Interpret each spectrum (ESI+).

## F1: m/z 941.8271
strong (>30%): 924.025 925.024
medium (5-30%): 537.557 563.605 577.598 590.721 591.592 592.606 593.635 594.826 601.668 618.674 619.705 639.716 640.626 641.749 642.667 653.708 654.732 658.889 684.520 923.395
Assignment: Tentative composition C59H109N2O6+. Another ion of the same compound would help confirm this. Observed at 27.8 min.

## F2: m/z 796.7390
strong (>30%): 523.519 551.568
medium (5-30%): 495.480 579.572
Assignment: Tentative composition C49H98NO6+. This scan alone may not settle the call. Observed at 27.7 min.

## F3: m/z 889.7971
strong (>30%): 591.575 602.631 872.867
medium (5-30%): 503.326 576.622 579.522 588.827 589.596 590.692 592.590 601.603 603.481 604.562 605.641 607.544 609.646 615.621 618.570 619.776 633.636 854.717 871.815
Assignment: Tentative composition C55H105N2O6+. Another ion of the same compound would help confirm this. Observed at 27.8 min.

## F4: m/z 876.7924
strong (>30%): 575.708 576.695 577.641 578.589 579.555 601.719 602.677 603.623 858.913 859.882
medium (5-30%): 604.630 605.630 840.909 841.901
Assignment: Tentative composition C55H104NO6+. The selected precursor is its M+2 isotope peak. Observed at 27.7 min.

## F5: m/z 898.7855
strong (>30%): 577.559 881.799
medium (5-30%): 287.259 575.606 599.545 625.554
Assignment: Tentative composition C57H104NO6+. Estimated probability 0.71. Observed at 27.6 min.

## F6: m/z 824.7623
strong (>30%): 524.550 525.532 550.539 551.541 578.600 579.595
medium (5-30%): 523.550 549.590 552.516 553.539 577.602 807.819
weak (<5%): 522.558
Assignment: The ion is C51H100NO6+. The selected precursor is its M+2 isotope peak. Observed at 27.7 min.

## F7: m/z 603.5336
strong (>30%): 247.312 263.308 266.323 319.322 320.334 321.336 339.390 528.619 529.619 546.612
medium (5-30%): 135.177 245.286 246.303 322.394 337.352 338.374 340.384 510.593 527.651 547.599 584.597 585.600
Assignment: The ion is C39H71O4+. This scan alone may not settle the call. Observed at 27.7 min.

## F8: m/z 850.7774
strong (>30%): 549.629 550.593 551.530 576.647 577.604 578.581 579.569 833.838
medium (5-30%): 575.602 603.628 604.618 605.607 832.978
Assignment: Tentative composition C53H102NO6+. The selected precursor is its M+2 isotope peak. Estimated probability 0.82. Observed at 27.7 min.

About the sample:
Source: Homo sapiens
Instrument: LTQ Velos ETD
Method: LC-MS/MS lipidomics positive mode
Clinical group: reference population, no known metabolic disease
Material: blood plasma
Project: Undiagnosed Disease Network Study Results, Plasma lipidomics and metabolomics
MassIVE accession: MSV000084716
